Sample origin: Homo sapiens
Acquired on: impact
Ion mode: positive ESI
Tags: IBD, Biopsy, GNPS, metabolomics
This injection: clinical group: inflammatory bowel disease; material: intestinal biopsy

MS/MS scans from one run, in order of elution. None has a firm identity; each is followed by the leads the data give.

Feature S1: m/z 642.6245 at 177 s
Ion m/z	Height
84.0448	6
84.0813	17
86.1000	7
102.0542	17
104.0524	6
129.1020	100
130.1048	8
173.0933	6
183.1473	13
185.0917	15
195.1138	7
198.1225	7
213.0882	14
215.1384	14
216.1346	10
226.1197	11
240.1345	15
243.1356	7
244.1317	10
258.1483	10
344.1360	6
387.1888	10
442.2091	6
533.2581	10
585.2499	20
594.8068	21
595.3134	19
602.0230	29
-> Fragments with one fitting formula: 102.0542 C4H8NO2+, 84.0813 C5H10N+, 84.0448 C4H6NO+.

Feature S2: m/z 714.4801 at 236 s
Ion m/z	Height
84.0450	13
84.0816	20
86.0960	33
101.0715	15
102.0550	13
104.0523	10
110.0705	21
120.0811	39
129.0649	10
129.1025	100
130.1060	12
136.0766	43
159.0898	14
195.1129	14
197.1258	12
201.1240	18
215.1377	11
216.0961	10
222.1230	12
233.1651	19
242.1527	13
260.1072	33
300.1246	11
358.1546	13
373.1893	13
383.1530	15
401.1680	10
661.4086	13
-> Fragments with one fitting formula: 129.1025 C6H13N2O+, 129.0649 C5H9N2O2+, 120.0811 C8H10N+, 110.0705 C5H8N3+, 102.0550 C4H8NO2+, 101.0715 C4H9N2O+, 86.0960 C5H12N+, 84.0450 C4H6NO+.

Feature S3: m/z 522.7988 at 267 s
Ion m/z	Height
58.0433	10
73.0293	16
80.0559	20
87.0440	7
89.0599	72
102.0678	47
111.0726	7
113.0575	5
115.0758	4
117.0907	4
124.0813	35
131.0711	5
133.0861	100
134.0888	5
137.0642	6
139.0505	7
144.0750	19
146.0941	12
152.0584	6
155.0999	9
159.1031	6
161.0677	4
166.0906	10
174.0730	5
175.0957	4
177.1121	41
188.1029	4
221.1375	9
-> Fragments with one fitting formula: 89.0599 C4H9O2+, 87.0440 C4H7O2+.
